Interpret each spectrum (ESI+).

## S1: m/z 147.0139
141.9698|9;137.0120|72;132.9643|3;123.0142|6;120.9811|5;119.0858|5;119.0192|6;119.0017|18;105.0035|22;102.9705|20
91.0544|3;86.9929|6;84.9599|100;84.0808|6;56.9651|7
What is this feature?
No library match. No formula scored well. Precursor loses C2H2O to 105.0035. tR 1.8 min.

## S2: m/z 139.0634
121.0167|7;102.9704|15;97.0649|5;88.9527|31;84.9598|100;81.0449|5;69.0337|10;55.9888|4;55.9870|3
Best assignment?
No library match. No formula scored well. Low-mass fragments fit 81.0449 C4H5N2+, 69.0337 C4H5O+. tR 1.9 min.

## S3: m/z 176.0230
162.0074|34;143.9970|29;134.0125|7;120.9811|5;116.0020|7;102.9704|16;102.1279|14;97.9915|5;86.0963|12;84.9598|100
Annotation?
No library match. No formula scored well. Precursor loses CH4O to 143.9970, C3H9NO2 to 84.9598. tR 2.2 min.

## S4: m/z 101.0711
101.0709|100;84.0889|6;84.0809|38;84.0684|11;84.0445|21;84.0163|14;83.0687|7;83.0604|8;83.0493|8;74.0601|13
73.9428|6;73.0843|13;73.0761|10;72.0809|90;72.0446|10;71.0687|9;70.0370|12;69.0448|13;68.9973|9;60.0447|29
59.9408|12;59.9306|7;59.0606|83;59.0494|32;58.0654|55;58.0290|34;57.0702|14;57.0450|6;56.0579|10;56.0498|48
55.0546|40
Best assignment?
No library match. No formula scored well. Precursor loses NH3 to 84.0445, C2H2O to 59.0606, HNCO to 58.0654, CH3NO to 56.0498. Low-mass fragments fit 84.0445 C4H6NO+, 83.0604 C4H7N2+, 74.0601 C3H8NO+, 73.0761 C3H9N2+, 72.0446 C3H6NO+, 69.0448 C3H5N2+, 60.0447 C2H6NO+, 59.0606 C2H7N2+, 59.0494 C3H7O+, 58.0654 C3H8N+, 58.0290 C2H4NO+, 57.0702 C4H9+, 57.0450 C2H5N2+, 56.0498 C3H6N+, 55.0546 C4H7+. Possible markers: 84.0445 (glutamate or glutamine fragment). tR 2.5 min.

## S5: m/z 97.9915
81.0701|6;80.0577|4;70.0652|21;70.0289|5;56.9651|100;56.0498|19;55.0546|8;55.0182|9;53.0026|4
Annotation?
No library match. No formula scored well. tR 2.6 min.

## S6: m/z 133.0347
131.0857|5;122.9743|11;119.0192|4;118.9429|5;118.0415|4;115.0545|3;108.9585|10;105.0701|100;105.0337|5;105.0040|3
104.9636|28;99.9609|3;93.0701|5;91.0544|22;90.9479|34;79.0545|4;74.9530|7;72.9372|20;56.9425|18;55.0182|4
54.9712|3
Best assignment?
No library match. No formula scored well. tR 3.9 min.

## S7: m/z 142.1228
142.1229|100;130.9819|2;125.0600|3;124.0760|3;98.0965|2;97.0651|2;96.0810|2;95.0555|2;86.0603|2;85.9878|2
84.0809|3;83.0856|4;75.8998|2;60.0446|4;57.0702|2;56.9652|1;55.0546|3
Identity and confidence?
Likely formula C8H15NO ([M+H]+, ion C8H16NO+). Confidence 0.72. tR 4.4 min.
Candidates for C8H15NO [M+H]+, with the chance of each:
- N-Cyclohexylacetamide, CC(=O)NC1CCCCC1, p=0.35
- something else, p=0.65
Fragment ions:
- 55.0546 C4H7+ (loss of C4H9NO)
- 57.0702 C4H9+ (loss of C4H7NO)
- 60.0446 C2H6NO+ (loss of C6H10)
- 83.0856 C6H11+ (loss of C2H5NO)
- 84.0809 C5H10N+ (loss of C3H6O)
- 86.0603 C4H8NO+ (loss of C4H8)
- 96.0810 C6H10N+ (loss of C2H6O)
- 97.0651 C6H9O+ (loss of C2H7N)
- 98.0965 C6H12N+ (loss of C2H4O)
- 142.1229 C8H16NO+ (precursor)

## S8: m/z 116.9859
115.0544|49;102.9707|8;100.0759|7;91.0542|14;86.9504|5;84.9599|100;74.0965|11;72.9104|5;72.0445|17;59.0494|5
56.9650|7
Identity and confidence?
Probably not a sample metabolite as such: calcium adduct ion, CaC2H5O3+. Confidence 0.72. tR 4.9 min.

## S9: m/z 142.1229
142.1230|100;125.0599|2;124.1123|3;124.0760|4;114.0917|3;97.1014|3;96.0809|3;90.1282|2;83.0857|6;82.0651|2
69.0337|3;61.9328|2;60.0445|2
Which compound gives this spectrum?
Likely formula C8H15NO ([M+H]+, ion C8H16NO+). Confidence 0.83. tR 5.2 min.
Fragment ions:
- 60.0445 C2H6NO+ (loss of C6H10)
- 69.0337 C4H5O+ (loss of C4H11N)
- 82.0651 C5H8N+ (loss of C3H8O)
- 83.0857 C6H11+ (loss of C2H5NO)
- 96.0809 C6H10N+ (loss of C2H6O)
- 97.1014 C7H13+ (loss of CH3NO)
- 114.0917 C6H12NO+ (loss of C2H4)
- 124.1123 C8H14N+ (loss of H2O)
- 142.1230 C8H16NO+ (precursor)

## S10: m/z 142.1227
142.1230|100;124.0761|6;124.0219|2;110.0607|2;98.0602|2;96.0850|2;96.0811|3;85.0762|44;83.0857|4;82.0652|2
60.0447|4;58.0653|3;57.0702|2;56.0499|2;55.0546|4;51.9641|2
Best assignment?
Ion formula C8H16NO+; adduct and structure open. tR 6.8 min.

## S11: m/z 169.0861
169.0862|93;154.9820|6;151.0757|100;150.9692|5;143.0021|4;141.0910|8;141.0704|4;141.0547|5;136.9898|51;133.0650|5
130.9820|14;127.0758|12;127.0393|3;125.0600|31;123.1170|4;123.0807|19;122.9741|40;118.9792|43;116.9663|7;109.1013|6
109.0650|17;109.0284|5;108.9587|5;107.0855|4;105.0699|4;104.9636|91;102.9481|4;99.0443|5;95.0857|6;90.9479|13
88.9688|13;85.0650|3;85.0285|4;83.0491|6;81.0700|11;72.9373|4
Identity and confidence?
Likely formula C9H12O3 ([M+H]+, ion C9H13O3+). tR 8.4 min.

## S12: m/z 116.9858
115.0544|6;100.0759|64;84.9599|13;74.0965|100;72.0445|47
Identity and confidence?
Probably not a sample metabolite as such: calcium adduct ion, CaC2H5O3+. This scan alone may not settle the call. Confidence 0.71. tR 9.2 min.

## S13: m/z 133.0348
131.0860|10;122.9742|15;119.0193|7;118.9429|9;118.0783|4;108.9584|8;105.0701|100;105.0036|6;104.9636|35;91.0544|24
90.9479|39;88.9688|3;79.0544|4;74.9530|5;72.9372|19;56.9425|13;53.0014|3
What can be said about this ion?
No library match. No formula scored well. tR 9.3 min.

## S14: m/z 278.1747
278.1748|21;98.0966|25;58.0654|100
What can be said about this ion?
Likely formula C16H23NO3 ([M+H]+, ion C16H24NO3+). Confidence 0.82. tR 10.1 min.
Candidates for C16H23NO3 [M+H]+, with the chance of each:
- CN(C)CC1CCCCC1(O)c1cccc(C(=O)O)c1, p=0.21
- COc1cccc(C2(O)CC(=O)CCC2CN(C)C)c1, p=0.11
- something else, p=0.68
Fragment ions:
- 58.0654 C3H8N+
- 98.0966 C6H12N+
- 278.1748 C16H24NO3+ (precursor)

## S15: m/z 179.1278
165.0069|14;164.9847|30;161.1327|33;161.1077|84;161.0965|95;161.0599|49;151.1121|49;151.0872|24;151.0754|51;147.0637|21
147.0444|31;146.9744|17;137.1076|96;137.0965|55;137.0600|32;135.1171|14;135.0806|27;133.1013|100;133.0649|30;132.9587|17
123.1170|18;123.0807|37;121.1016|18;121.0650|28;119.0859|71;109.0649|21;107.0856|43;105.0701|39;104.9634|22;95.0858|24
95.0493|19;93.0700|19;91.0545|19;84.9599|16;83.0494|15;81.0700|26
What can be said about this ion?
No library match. No formula scored well. Low-mass fragments fit 137.1076 C8H13N2+. tR 10.6 min.

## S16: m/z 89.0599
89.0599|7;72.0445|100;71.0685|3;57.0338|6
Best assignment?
Ion formula probably C4H9O2+. Much of the strong signal is not assigned to this ion. tR 11.6 min.

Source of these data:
Acquired on: Q Exactive HF
Preparation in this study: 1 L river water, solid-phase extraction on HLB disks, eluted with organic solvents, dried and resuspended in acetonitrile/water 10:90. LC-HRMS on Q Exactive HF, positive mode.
Sample metadata: setting: river, Luxembourg monitoring; method: LC-HRMS Q Exactive HF, positive mode; extract: solid-phase extraction (HLB disk), acetonitrile/water 10:90; material: river surface water
Dataset: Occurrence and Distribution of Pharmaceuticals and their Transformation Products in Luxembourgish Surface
